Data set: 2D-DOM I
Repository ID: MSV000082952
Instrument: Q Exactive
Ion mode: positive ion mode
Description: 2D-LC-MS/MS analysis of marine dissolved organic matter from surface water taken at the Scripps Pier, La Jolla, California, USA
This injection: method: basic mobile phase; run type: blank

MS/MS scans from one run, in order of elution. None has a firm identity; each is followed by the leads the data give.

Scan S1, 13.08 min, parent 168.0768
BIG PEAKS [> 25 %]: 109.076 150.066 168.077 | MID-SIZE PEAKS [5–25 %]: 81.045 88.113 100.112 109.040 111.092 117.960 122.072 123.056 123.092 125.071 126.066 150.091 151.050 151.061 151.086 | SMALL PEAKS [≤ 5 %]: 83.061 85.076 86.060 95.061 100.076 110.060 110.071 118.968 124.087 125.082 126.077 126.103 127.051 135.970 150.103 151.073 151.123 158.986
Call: Main product ions: 150.066 C7H8N3O+, 126.066 C5H8N3O+, 125.071 C6H9N2O+, 109.076 C6H9N2+, 109.040 C5H5N2O+, 81.045 C4H5N2+. Ion C7H10N3O2+, likely [M+H]+ of C7H9N3O2; structure open. Confidence 0.88.

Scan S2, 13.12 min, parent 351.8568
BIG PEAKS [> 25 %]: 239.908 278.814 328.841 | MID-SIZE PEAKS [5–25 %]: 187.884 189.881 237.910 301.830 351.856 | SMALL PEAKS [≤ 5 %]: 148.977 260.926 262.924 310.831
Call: Likely inorganic or metal-containing ion. Confidence 0.80.

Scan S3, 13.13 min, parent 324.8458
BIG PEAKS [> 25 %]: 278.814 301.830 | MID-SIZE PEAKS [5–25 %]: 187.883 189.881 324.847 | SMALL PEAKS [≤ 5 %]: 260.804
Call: Likely inorganic or metal-containing ion. Confidence 0.80.

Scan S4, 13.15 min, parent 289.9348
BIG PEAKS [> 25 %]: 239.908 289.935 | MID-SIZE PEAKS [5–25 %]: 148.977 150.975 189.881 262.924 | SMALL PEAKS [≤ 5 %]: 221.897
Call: Likely inorganic or metal-containing ion. Confidence 0.65.

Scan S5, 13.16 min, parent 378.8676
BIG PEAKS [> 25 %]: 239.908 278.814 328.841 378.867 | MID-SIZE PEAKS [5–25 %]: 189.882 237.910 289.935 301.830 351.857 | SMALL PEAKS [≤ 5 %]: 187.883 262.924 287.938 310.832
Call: Likely inorganic or metal-containing ion. Confidence 0.80.

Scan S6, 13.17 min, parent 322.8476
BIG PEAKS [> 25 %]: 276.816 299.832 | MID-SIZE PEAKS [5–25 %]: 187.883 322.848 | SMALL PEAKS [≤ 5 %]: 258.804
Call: Likely inorganic or metal-containing ion. Confidence 0.80.
